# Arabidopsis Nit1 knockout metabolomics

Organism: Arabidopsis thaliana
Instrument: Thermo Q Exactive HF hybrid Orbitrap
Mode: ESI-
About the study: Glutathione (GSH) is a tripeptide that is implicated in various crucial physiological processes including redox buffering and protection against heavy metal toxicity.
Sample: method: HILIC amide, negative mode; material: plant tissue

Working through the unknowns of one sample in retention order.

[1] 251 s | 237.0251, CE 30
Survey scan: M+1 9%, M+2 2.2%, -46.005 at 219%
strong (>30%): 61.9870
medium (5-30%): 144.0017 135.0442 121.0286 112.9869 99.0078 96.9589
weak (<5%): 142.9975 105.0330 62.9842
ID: Reads as inorganic or metal-containing ion. Estimated probability 0.80.

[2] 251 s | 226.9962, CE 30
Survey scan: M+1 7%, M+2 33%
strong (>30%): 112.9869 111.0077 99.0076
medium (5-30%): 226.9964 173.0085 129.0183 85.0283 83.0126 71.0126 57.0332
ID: Ion C6H8ClO7-, likely [M-H]- of C6H9ClO7; structure open. Estimated probability 0.81.
Structure candidates, most likely first: O=C1OC(C(O)CO)C2(O)OC12O as [M+Cl]-: 0.08 | 5-[(1S)-1,2-dihydroxyethyl]-4-hydroperoxyoxolane-2,3-dione, O=C1OC(C(O)CO)C(OO)C1=O as [M+Cl]-: 0.07 | 5-[(1S)-1,2-dihydroxyethyl]-3,3-dihydroxyoxolane-2,4-dione, O=C1OC(C(O)CO)C(=O)C1(O)O as [M+Cl]-: 0.06 | O=C(O)C(O)C(O)C(Cl)C(O)C(=O)O as [M-H]- (in silico): 0.04 | something else: 0.75
Assigned peaks: 57.0332: C3H5O- | 71.0126: C3H3O2- | 83.0126: C4H3O2- | 85.0283: C4H5O2- | 99.0076: C4H3O3- | 111.0077: C5H3O3- | 112.9869: C4HO4- | 129.0183: C5H5O4- (CH3ClO3 lost) | 173.0085: C6H5O6- (H3ClO lost) | 226.9964: precursor

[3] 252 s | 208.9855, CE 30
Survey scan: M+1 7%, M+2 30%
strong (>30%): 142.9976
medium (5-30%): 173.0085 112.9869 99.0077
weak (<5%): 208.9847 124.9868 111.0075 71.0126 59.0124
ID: [M+Cl]- of C6H6O6; best candidate, uncertain: Dehydroascorbic acid, O=C1OC(C(O)CO)C(=O)C1=O. Estimated probability 0.53.
Structure candidates for C6H6O6 [M+Cl]-, most likely first: Dehydroascorbic acid, O=C1OC(C(O)CO)C(=O)C1=O: 0.53 | something else: 0.47
Assigned peaks: 99.0077: C4H3O3- | 112.9869: C4HO4- (C2H5ClO2 lost) | 142.9976: C5H3O5- (CH3ClO lost) | 173.0085: C6H5O6- (HCl lost) | 208.9847: precursor

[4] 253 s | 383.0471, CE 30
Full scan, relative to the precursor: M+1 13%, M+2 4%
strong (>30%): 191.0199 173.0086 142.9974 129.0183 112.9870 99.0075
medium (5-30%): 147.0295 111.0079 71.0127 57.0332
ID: Ion formula probably C12H15O14-. Estimated probability 0.82.
Assigned peaks: 57.0332: C3H5O- | 71.0127: C3H3O2- | 99.0075: C4H3O3- | 111.0079: C5H3O3- | 112.9870: C4HO4- | 129.0183: C5H5O4- | 142.9974: C5H3O5- | 147.0295: C5H7O5- | 173.0086: C6H5O6-

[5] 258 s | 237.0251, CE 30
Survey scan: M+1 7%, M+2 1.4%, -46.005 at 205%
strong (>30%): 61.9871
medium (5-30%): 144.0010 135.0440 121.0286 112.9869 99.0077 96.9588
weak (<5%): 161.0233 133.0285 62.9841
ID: Reads as inorganic or metal-containing ion. Estimated probability 0.80.

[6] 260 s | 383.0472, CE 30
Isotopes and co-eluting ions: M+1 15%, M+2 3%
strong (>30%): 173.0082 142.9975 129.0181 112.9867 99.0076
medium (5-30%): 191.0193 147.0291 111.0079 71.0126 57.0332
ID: Ion formula probably C12H15O14-. Estimated probability 0.82.
Structure candidates for C6H8O7 [2M-H]-, most likely first: 5-[(1S)-1,2-dihydroxyethyl]-3,4,5-trihydroxyfuran-2-one, O=C1OC(O)(C(O)CO)C(O)=C1O: 0.19 | 5-[(1S)-1,2-dihydroxyethyl]-3,3-dihydroxyoxolane-2,4-dione, O=C1OC(C(O)CO)C(=O)C1(O)O: 0.15 | 1-(hydroxymethyl)ethane-1,1,2-tricarboxylic acid, O=C(O)CC(CO)(C(=O)O)C(=O)O: 0.05 | something else: 0.61
Assigned peaks: 57.0332: C3H5O- | 71.0126: C3H3O2- | 99.0076: C4H3O3- | 111.0079: C5H3O3- | 112.9867: C4HO4- | 129.0181: C5H5O4- | 142.9975: C5H3O5- | 147.0291: C5H7O5- | 173.0082: C6H5O6- | 191.0193: C6H7O7-

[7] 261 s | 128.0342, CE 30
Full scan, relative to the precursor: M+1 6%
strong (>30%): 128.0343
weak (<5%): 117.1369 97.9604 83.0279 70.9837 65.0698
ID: Composition C5H6NO3-; not identified further. A better scan would help confirm this.

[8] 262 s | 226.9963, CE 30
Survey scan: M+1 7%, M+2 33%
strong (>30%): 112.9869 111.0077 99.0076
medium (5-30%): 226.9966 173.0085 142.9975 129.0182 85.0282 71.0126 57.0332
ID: Ion C6H8ClO7-, likely [M-H]- of C6H9ClO7; structure open. Estimated probability 0.81.
Structure candidates, most likely first: O=C1OC(C(O)CO)C2(O)OC12O as [M+Cl]-: 0.08 | 5-[(1S)-1,2-dihydroxyethyl]-4-hydroperoxyoxolane-2,3-dione, O=C1OC(C(O)CO)C(OO)C1=O as [M+Cl]-: 0.07 | 5-[(1S)-1,2-dihydroxyethyl]-3,3-dihydroxyoxolane-2,4-dione, O=C1OC(C(O)CO)C(=O)C1(O)O as [M+Cl]-: 0.06 | O=C(O)C(O)C(O)C(Cl)C(O)C(=O)O as [M-H]- (in silico): 0.04 | something else: 0.75
Assigned peaks: 57.0332: C3H5O- | 71.0126: C3H3O2- | 85.0282: C4H5O2- | 99.0076: C4H3O3- | 111.0077: C5H3O3- | 112.9869: C4HO4- | 129.0182: C5H5O4- (CH3ClO3 lost) | 142.9975: C5H3O5- (CH5ClO2 lost) | 173.0085: C6H5O6- (H3ClO lost) | 226.9966: precursor

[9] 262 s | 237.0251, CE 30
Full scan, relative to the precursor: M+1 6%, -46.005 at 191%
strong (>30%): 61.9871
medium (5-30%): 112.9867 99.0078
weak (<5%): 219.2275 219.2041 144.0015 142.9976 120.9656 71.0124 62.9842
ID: Reads as inorganic or metal-containing ion. Estimated probability 0.80.

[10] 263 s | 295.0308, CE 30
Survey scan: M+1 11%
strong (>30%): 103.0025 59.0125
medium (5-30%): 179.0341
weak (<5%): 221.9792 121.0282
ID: Ion formula probably C9H11O11-. A better scan would help confirm this. Estimated probability 0.88.
Structure candidates for C9H12O11 [M-H]-, most likely first: O=C1OC(O)(CO)C(=O)OC(O)(CO)C(=O)OC1CO: 0.10 | O=COC1OC(OC(C(=O)O)C(=O)O)C(O)C(O)C1O: 0.05 | something else: 0.85
Assigned peaks: 59.0125: C2H3O2- | 103.0025: C3H3O4-

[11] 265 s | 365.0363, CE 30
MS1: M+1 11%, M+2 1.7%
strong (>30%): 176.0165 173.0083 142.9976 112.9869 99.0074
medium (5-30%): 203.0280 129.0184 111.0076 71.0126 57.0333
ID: Ion formula probably C12H13O13-. Another ion of the same compound would help confirm this. Estimated probability 0.89.
Assigned peaks: 57.0333: C3H5O- | 71.0126: C3H3O2- | 99.0074: C4H3O3- | 111.0076: C5H3O3- | 112.9869: C4HO4- | 129.0184: C5H5O4- | 142.9976: C5H3O5- | 173.0083: C6H5O6-

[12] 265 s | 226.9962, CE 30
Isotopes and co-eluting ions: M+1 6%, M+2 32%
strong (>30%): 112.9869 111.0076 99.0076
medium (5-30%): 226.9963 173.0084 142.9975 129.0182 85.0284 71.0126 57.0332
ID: Ion C6H8ClO7-, likely [M-H]- of C6H9ClO7; structure open. Estimated probability 0.81.
Structure candidates, most likely first: O=C1OC(C(O)CO)C2(O)OC12O as [M+Cl]-: 0.08 | 5-[(1S)-1,2-dihydroxyethyl]-4-hydroperoxyoxolane-2,3-dione, O=C1OC(C(O)CO)C(OO)C1=O as [M+Cl]-: 0.07 | 5-[(1S)-1,2-dihydroxyethyl]-3,3-dihydroxyoxolane-2,4-dione, O=C1OC(C(O)CO)C(=O)C1(O)O as [M+Cl]-: 0.06 | O=C(O)C(O)C(O)C(Cl)C(O)C(=O)O as [M-H]- (in silico): 0.04 | something else: 0.75
Assigned peaks: 57.0332: C3H5O- | 71.0126: C3H3O2- | 85.0284: C4H5O2- | 99.0076: C4H3O3- | 111.0076: C5H3O3- | 112.9869: C4HO4- | 129.0182: C5H5O4- (CH3ClO3 lost) | 142.9975: C5H3O5- (CH5ClO2 lost) | 173.0084: C6H5O6- (H3ClO lost) | 226.9963: precursor

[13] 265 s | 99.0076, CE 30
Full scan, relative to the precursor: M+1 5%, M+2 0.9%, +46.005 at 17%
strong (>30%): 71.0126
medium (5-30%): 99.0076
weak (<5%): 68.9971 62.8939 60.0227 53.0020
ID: Losses from the precursor: CO to 71.0126. Low-mass fragments fit 71.0126 C3H3O2-.

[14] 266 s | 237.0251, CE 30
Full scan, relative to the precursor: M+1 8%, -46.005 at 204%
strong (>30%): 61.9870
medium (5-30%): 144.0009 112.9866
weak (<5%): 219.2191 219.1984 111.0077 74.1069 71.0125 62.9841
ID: Reads as inorganic or metal-containing ion. Estimated probability 0.80.

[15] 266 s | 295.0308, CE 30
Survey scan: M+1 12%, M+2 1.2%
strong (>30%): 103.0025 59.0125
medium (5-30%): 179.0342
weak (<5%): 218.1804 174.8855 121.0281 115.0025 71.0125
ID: Ion formula probably C9H11O11-. A better scan would help confirm this. Estimated probability 0.88.
Structure candidates for C9H12O11 [M-H]-, most likely first: O=C1OC(O)(CO)C(=O)OC(O)(CO)C(=O)OC1CO: 0.10 | O=COC1OC(OC(C(=O)O)C(=O)O)C(O)C(O)C1O: 0.05 | something else: 0.85
Assigned peaks: 59.0125: C2H3O2- | 103.0025: C3H3O4- | 121.0281: C7H5O2-

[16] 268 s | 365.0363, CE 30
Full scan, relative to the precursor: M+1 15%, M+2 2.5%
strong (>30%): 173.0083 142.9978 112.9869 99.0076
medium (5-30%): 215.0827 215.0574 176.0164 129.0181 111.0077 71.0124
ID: Ion formula probably C12H13O13-. Another ion of the same compound would help confirm this. Estimated probability 0.86.
Assigned peaks: 71.0124: C3H3O2- | 99.0076: C4H3O3- | 111.0077: C5H3O3- | 112.9869: C4HO4- | 129.0181: C5H5O4- | 142.9978: C5H3O5- | 173.0083: C6H5O6-

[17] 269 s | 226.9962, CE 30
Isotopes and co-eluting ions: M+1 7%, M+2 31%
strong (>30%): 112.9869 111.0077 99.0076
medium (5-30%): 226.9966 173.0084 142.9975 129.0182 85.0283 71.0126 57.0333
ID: Ion C6H8ClO7-, likely [M-H]- of C6H9ClO7; structure open. Estimated probability 0.81.
Structure candidates, most likely first: O=C1OC(C(O)CO)C2(O)OC12O as [M+Cl]-: 0.08 | 5-[(1S)-1,2-dihydroxyethyl]-4-hydroperoxyoxolane-2,3-dione, O=C1OC(C(O)CO)C(OO)C1=O as [M+Cl]-: 0.07 | 5-[(1S)-1,2-dihydroxyethyl]-3,3-dihydroxyoxolane-2,4-dione, O=C1OC(C(O)CO)C(=O)C1(O)O as [M+Cl]-: 0.06 | O=C(O)C(O)C(O)C(Cl)C(O)C(=O)O as [M-H]- (in silico): 0.04 | something else: 0.75
Assigned peaks: 57.0333: C3H5O- | 71.0126: C3H3O2- | 85.0283: C4H5O2- | 99.0076: C4H3O3- | 111.0077: C5H3O3- | 112.9869: C4HO4- | 129.0182: C5H5O4- (CH3ClO3 lost) | 142.9975: C5H3O5- (CH5ClO2 lost) | 173.0084: C6H5O6- (H3ClO lost) | 226.9966: precursor

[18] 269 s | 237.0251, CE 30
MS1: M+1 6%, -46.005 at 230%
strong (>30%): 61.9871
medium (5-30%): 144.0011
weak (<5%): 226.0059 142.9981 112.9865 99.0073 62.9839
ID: Reads as inorganic or metal-containing ion. Estimated probability 0.80.

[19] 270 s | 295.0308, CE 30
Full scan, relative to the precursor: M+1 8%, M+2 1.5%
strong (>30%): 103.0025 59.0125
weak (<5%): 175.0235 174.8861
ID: Ion formula probably C9H11O11-. A better scan would help confirm this. Estimated probability 0.88.
Structure candidates for C9H12O11 [M-H]-, most likely first: O=C1OC(O)(CO)C(=O)OC(O)(CO)C(=O)OC1CO: 0.10 | O=COC1OC(OC(C(=O)O)C(=O)O)C(O)C(O)C1O: 0.05 | something else: 0.85
Assigned peaks: 59.0125: C2H3O2- | 103.0025: C3H3O4-

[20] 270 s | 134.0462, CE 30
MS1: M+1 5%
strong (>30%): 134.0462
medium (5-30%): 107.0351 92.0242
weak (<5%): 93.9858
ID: Ion C5H4N5-, likely [M-H]- of C5H5N5; structure open. A better scan would help confirm this. Estimated probability 0.91.
Structure candidates for C5H5N5 [M-H]-, most likely first: Adenine, Nc1nc[nH]c2ncnc1-2: 0.29 | 1H-Pyrazolo[3,4-d]pyrimidin-4-amine, Nc1ncnc2[nH]ncc12: 0.06 | something else: 0.65
Assigned peaks: 92.0242: C4H2N3- (CH2N2 lost) | 107.0351: C4H3N4- (HCN lost) | 134.0462: precursor

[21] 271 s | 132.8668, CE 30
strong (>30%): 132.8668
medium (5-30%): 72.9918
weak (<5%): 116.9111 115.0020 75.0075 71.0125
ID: Unknown.

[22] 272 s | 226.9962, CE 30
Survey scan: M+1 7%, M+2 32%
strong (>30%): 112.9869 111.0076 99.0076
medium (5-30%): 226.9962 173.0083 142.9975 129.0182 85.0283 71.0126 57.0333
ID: Ion C6H8ClO7-, likely [M-H]- of C6H9ClO7; structure open. Estimated probability 0.81.
Structure candidates, most likely first: O=C1OC(C(O)CO)C2(O)OC12O as [M+Cl]-: 0.08 | 5-[(1S)-1,2-dihydroxyethyl]-4-hydroperoxyoxolane-2,3-dione, O=C1OC(C(O)CO)C(OO)C1=O as [M+Cl]-: 0.07 | 5-[(1S)-1,2-dihydroxyethyl]-3,3-dihydroxyoxolane-2,4-dione, O=C1OC(C(O)CO)C(=O)C1(O)O as [M+Cl]-: 0.06 | O=C(O)C(O)C(O)C(Cl)C(O)C(=O)O as [M-H]- (in silico): 0.04 | something else: 0.75
Assigned peaks: 57.0333: C3H5O- | 71.0126: C3H3O2- | 85.0283: C4H5O2- | 99.0076: C4H3O3- | 111.0076: C5H3O3- | 112.9869: C4HO4- | 129.0182: C5H5O4- (CH3ClO3 lost) | 142.9975: C5H3O5- (CH5ClO2 lost) | 173.0083: C6H5O6- (H3ClO lost) | 226.9962: precursor

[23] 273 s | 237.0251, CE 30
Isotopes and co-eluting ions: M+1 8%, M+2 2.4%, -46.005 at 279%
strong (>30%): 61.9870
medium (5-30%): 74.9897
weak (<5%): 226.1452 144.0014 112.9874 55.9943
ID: Reads as inorganic or metal-containing ion. A better scan would help confirm this. Estimated probability 0.78.

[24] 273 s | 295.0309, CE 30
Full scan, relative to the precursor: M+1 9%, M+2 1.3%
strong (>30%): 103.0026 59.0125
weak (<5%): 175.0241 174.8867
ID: Ion formula probably C9H11O11-. A better scan would help confirm this. Estimated probability 0.83.
Structure candidates for C9H12O11 [M-H]-, most likely first: O=COC1OC(OC(C(=O)O)C(=O)O)C(O)C(O)C1O: 0.17 | O=C1OC(O)(CO)C(=O)OC(O)(CO)C(=O)OC1CO: 0.07 | something else: 0.76
Assigned peaks: 59.0125: C2H3O2- | 103.0026: C3H3O4-

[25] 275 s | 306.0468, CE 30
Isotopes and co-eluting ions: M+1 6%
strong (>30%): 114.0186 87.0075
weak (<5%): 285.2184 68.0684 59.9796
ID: Ranked ion formulas (unconfirmed): C10H12NO10- (80% of fragment height). Top candidate: [M-H]- of C10H13NO10. Assuming C10H12NO10-: fragment formulas: 114.0186 C4H4NO3-, 87.0075 C3H3O3-.

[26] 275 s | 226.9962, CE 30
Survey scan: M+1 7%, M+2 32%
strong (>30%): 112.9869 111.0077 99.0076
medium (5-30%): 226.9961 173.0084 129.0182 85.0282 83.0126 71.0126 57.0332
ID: Ion C6H8ClO7-, likely [M-H]- of C6H9ClO7; structure open. Estimated probability 0.81.
Structure candidates, most likely first: O=C1OC(C(O)CO)C2(O)OC12O as [M+Cl]-: 0.08 | 5-[(1S)-1,2-dihydroxyethyl]-4-hydroperoxyoxolane-2,3-dione, O=C1OC(C(O)CO)C(OO)C1=O as [M+Cl]-: 0.07 | 5-[(1S)-1,2-dihydroxyethyl]-3,3-dihydroxyoxolane-2,4-dione, O=C1OC(C(O)CO)C(=O)C1(O)O as [M+Cl]-: 0.06 | O=C(O)C(O)C(O)C(Cl)C(O)C(=O)O as [M-H]- (in silico): 0.04 | something else: 0.75
Assigned peaks: 57.0332: C3H5O- | 71.0126: C3H3O2- | 83.0126: C4H3O2- | 85.0282: C4H5O2- | 99.0076: C4H3O3- | 111.0077: C5H3O3- | 112.9869: C4HO4- | 129.0182: C5H5O4- (CH3ClO3 lost) | 173.0084: C6H5O6- (H3ClO lost) | 226.9961: precursor

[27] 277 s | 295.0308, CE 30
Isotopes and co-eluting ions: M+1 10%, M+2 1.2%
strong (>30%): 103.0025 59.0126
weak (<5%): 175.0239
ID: Ion formula probably C9H11O11-. A better scan would help confirm this. Estimated probability 0.83.
Structure candidates for C9H12O11 [M-H]-, most likely first: O=COC1OC(OC(C(=O)O)C(=O)O)C(O)C(O)C1O: 0.17 | O=C1OC(O)(CO)C(=O)OC(O)(CO)C(=O)OC1CO: 0.07 | something else: 0.76
Assigned peaks: 59.0126: C2H3O2- | 103.0025: C3H3O4-

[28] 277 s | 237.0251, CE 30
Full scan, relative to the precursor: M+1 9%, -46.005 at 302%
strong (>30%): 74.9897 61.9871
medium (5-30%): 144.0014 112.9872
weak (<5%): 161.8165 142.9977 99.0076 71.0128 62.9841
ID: Composition C7H9O9-; not identified further. Another ion of the same compound would help confirm this. Much of the strong signal is not assigned to this ion.

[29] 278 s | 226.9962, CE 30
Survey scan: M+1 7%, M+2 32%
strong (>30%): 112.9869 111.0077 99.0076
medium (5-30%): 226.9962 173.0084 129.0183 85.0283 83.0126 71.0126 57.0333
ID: Ion C6H8ClO7-, likely [M-H]- of C6H9ClO7; structure open. Estimated probability 0.81.
Structure candidates, most likely first: O=C1OC(C(O)CO)C2(O)OC12O as [M+Cl]-: 0.08 | 5-[(1S)-1,2-dihydroxyethyl]-4-hydroperoxyoxolane-2,3-dione, O=C1OC(C(O)CO)C(OO)C1=O as [M+Cl]-: 0.07 | 5-[(1S)-1,2-dihydroxyethyl]-3,3-dihydroxyoxolane-2,4-dione, O=C1OC(C(O)CO)C(=O)C1(O)O as [M+Cl]-: 0.06 | O=C(O)C(O)C(O)C(Cl)C(O)C(=O)O as [M-H]- (in silico): 0.04 | something else: 0.75
Assigned peaks: 57.0333: C3H5O- | 71.0126: C3H3O2- | 83.0126: C4H3O2- | 85.0283: C4H5O2- | 99.0076: C4H3O3- | 111.0077: C5H3O3- | 112.9869: C4HO4- | 129.0183: C5H5O4- (CH3ClO3 lost) | 173.0084: C6H5O6- (H3ClO lost) | 226.9962: precursor

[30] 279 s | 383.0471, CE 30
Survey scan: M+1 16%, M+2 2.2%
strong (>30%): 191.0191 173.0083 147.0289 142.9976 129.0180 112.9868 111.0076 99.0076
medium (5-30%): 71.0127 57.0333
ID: Ion formula probably C12H15O14-. Estimated probability 0.82.
Assigned peaks: 57.0333: C3H5O- | 71.0127: C3H3O2- | 99.0076: C4H3O3- | 111.0076: C5H3O3- | 112.9868: C4HO4- | 129.0180: C5H5O4- | 142.9976: C5H3O5- | 147.0289: C5H7O5- | 173.0083: C6H5O6- | 191.0191: C6H7O7-
